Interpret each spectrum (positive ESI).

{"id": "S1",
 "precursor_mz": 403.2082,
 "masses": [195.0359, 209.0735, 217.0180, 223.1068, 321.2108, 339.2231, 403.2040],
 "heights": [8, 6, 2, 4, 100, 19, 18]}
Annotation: Ranked ion formulas (unconfirmed): C22H31N2O3S+ (100% of fragment height). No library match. It comes off at 2.5 min.

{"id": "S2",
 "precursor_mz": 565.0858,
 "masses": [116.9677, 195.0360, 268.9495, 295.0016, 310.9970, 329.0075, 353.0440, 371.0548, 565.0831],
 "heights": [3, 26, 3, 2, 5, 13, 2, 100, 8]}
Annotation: Ranked ion formulas (unconfirmed): C27H22N2O8PS+ (100% of fragment height). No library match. It comes off at 2.1 min.

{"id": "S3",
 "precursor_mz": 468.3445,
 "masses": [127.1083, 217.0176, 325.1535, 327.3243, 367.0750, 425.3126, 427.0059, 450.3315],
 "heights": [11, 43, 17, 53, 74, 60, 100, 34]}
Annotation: Mass differences fit H2O to 450.3315, C2H8NO4P to 327.3243. No formula scored well. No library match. It comes off at 3.0 min.

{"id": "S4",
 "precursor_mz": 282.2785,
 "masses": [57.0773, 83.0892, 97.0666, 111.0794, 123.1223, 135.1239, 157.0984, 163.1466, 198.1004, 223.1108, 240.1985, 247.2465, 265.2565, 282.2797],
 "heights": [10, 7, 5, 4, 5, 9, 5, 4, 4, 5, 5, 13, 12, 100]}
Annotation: Best ion formula, uncertain: C18H36NO+. It comes off at 2.7 min.

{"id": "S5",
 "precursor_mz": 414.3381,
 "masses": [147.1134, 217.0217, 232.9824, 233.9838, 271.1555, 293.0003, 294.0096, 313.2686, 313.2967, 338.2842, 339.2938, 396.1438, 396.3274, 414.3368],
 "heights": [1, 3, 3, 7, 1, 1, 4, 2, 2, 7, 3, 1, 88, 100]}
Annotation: Mass differences fit H2O to 396.3274. Ranked ion formulas (unconfirmed): C27H44NO2+ (51% of fragment height). The first would be C27H43NO2 as [M+H]+. If C27H44NO2+: peaks explained: 396.3274 C27H42NO+, 338.2842 C24H36N+. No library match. It comes off at 3.0 min.

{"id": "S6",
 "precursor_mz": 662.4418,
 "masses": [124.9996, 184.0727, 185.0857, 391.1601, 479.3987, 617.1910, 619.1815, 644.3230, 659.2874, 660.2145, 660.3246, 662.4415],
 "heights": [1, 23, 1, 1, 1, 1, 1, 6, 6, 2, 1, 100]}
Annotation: Best ion formula, uncertain: C34H65NO9P+. It comes off at 2.6 min.
Annotated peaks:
- 662.4415: precursor
- 184.0727: C5H15NO4P+
- 124.9996: C2H6O4P+

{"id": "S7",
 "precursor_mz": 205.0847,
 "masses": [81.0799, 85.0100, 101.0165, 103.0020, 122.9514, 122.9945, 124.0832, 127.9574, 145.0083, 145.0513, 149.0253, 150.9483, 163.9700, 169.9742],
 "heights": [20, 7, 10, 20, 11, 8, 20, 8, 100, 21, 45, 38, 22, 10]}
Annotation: Best ion formula, uncertain: C12H13O3+. The call may need more than this one scan. Some main peaks are unassigned, so the spectrum may be mixed. It comes off at 2.9 min.

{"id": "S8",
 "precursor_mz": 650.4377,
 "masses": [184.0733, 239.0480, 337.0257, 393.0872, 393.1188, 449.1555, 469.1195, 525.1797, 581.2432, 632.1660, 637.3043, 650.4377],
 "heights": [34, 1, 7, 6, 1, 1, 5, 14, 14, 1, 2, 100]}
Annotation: Best ion formula, uncertain: C33H65NO9P+. It comes off at 2.6 min.

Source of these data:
Organism listed for the study: Homo sapiens/Rattus norvegicus
Study design: Plasma from obese breast cancer survivors in a clinical weight loss study (low carbohydrate or low fat diet) was profiled by LC-MS, alongside rat plasma and mammary fat pad tissue from a parallel weight loss model.
Method: QTOF positive mode
Title: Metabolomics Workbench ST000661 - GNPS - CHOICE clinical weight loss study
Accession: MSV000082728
